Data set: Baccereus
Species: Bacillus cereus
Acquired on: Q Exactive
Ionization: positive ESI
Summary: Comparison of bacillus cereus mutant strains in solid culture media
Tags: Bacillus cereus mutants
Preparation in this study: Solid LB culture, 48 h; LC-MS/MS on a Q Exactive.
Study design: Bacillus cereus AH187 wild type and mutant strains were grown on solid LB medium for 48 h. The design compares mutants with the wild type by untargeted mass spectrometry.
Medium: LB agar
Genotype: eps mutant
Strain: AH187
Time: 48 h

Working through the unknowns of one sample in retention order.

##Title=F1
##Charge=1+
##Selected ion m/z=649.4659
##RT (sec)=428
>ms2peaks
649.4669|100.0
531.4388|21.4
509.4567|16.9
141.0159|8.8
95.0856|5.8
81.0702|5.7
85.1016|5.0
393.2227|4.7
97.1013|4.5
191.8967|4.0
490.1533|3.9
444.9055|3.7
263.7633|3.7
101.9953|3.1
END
Tentative composition C36H66NaO8+.
Peaks:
m/z 81.0702 C6H9+
m/z 85.1016 C6H13+
m/z 95.0856 C7H11+
m/z 97.1013 C7H13+
m/z 141.0159 C4H6NaO4+
m/z 509.4567 C32H61O4+
m/z 531.4388 C32H60NaO4+
m/z 649.4669 C36H66NaO8+ precursor

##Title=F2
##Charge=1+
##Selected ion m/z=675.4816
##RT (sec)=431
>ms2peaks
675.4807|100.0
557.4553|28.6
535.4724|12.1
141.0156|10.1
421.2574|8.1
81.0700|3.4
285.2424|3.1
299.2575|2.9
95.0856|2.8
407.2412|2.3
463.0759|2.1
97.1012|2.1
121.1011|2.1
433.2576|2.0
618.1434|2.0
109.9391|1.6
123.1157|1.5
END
Tentative composition C38H68NaO8+.
Peaks:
m/z 81.0700 C6H9+
m/z 95.0856 C7H11+
m/z 97.1012 C7H13+
m/z 121.1011 C9H13+
m/z 141.0156 C4H6NaO4+
m/z 285.2424 C17H33O3+
m/z 299.2575 C18H35O3+
m/z 407.2412 C21H36NaO6+
m/z 433.2576 C23H38NaO6+
m/z 535.4724 C34H63O4+
m/z 675.4807 C38H68NaO8+ precursor

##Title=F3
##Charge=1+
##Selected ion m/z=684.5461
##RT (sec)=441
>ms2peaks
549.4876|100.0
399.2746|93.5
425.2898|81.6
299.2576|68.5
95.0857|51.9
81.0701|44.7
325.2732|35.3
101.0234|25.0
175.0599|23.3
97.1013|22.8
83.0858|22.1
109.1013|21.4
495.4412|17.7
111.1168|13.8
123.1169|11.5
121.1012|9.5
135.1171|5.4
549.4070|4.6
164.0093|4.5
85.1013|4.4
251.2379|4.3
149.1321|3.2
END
Fragments with one fitting formula: 135.1171 C10H15+, 123.1169 C9H15+, 121.1012 C9H13+, 111.1168 C8H15+, 109.1013 C8H13+, 101.0234 C4H5O3+, 97.1013 C7H13+, 95.0857 C7H11+, 83.0858 C6H11+, 81.0701 C6H9+. No formula scored well. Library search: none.

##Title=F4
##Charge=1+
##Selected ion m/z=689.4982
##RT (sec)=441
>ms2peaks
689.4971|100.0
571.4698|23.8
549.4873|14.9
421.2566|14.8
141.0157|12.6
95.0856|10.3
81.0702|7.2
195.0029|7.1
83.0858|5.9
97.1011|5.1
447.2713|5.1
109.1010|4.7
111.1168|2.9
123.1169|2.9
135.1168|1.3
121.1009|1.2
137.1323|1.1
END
Tentative composition C39H70NaO8+.
Peaks:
m/z 81.0702 C6H9+
m/z 83.0858 C6H11+
m/z 95.0856 C7H11+
m/z 97.1011 C7H13+
m/z 109.1010 C8H13+
m/z 111.1168 C8H15+
m/z 121.1009 C9H13+
m/z 123.1169 C9H15+
m/z 135.1168 C10H15+
m/z 137.1323 C10H17+
m/z 141.0157 C4H6NaO4+
m/z 421.2566 C22H38NaO6+
m/z 447.2713 C24H40NaO6+
m/z 571.4698 C35H64NaO4+
m/z 689.4971 C39H70NaO8+ precursor

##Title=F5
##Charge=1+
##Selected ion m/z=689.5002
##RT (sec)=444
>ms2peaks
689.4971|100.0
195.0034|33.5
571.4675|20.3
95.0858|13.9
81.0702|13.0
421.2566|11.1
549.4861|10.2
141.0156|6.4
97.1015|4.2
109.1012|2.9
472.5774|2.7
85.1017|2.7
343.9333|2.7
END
Tentative composition C39H70NaO8+. This scan alone may not settle the call.
Peaks:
m/z 81.0702 C6H9+
m/z 85.1017 C6H13+
m/z 95.0858 C7H11+
m/z 97.1015 C7H13+
m/z 109.1012 C8H13+
m/z 141.0156 C4H6NaO4+
m/z 421.2566 C22H38NaO6+
m/z 689.4971 C39H70NaO8+ precursor

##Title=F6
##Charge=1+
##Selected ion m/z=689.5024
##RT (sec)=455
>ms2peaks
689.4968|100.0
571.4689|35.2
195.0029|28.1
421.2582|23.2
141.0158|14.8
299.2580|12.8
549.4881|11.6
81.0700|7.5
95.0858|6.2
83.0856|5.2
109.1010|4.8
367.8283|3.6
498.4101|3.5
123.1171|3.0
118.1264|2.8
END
Fragments with one fitting formula: 123.1171 C9H15+, 109.1010 C8H13+, 95.0858 C7H11+, 83.0856 C6H11+, 81.0700 C6H9+. No formula scored well. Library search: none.

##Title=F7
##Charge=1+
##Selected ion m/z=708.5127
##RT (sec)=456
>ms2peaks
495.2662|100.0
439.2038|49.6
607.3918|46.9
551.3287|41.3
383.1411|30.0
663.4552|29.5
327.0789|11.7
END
Precursor loses C2H7N to 663.4552. Tentative formulas, best first: C44H71NO4P+ 0.15. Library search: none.

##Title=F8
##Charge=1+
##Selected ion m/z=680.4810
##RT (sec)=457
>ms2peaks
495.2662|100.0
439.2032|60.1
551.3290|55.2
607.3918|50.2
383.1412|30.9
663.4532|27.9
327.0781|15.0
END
[M+NH4]+ of C42H63O4P, probably Tris(2,4-di-tert-butylphenyl)phosphate, CC(C)(C)c1ccc(OP(=O)(Oc2ccc(C(C)(C)C)cc2C(C)(C)C)Oc2ccc(C(C)(C)C)cc2C(C)(C)C)c(C(C)(C)C)c1.
Possible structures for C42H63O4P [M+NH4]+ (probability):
Tris(2,4-di-tert-butylphenyl)phosphate, CC(C)(C)c1ccc(OP(=O)(Oc2ccc(C(C)(C)C)cc2C(C)(C)C)Oc2ccc(C(C)(C)C)cc2C(C)(C)C)c(C(C)(C)C)c1: 0.84
none of these: 0.16
Peaks:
m/z 327.0781 C18H16O4P+
m/z 383.1412 C22H24O4P+
m/z 439.2032 C26H32O4P+
m/z 495.2662 C30H40O4P+
m/z 551.3290 C34H48O4P+
m/z 607.3918 C38H56O4P+ loss of C4H11N
m/z 663.4532 C42H64O4P+ loss of NH3

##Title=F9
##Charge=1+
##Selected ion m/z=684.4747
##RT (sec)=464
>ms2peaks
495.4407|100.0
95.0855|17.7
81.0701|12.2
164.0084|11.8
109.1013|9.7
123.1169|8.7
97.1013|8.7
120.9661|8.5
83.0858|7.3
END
Fragments with one fitting formula: 123.1169 C9H15+, 109.1013 C8H13+, 97.1013 C7H13+, 95.0855 C7H11+, 83.0858 C6H11+, 81.0701 C6H9+. No formula scored well. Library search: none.

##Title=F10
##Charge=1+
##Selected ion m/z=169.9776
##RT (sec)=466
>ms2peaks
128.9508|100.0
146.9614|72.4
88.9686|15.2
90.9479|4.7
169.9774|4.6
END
Reads as inorganic or metal-containing ion.

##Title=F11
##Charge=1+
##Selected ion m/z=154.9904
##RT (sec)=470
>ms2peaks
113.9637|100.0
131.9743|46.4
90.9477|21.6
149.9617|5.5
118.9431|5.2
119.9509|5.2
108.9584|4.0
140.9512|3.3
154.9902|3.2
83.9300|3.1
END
Reads as inorganic or metal-containing ion.

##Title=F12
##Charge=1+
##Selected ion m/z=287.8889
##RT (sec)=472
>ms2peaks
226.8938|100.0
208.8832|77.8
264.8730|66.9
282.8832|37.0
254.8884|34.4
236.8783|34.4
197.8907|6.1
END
Reads as inorganic or metal-containing ion.

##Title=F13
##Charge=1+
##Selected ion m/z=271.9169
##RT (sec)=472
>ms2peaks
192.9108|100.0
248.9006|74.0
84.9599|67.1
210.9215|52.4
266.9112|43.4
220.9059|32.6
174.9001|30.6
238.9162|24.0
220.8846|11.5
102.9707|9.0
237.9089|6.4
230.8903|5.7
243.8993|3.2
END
Reads as inorganic or metal-containing ion.

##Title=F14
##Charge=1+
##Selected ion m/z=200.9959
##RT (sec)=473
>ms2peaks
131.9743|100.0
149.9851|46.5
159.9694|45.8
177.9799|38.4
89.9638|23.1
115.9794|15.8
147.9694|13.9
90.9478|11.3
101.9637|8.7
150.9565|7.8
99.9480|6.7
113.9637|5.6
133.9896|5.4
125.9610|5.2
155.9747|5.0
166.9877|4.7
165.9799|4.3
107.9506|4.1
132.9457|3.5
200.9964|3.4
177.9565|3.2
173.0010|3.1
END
Reads as inorganic or metal-containing ion.

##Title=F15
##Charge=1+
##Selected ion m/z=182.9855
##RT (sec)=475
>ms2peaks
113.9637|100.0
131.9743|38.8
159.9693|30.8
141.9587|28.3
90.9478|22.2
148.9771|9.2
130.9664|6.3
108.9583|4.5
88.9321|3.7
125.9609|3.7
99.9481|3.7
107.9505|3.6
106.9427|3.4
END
Reads as inorganic or metal-containing ion.

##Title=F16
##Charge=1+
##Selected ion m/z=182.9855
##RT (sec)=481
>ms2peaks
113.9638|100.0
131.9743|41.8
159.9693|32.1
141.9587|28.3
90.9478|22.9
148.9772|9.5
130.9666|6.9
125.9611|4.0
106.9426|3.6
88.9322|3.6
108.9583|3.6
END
Reads as inorganic or metal-containing ion.

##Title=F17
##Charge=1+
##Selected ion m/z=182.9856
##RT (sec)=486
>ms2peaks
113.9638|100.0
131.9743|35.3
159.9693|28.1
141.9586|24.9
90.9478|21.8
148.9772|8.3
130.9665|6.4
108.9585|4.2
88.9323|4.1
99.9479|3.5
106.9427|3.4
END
Reads as inorganic or metal-containing ion.

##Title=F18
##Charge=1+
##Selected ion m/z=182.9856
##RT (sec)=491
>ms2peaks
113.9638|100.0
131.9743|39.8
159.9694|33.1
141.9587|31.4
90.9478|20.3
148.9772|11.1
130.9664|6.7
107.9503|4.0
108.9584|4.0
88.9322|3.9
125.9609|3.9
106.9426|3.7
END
Reads as inorganic or metal-containing ion.
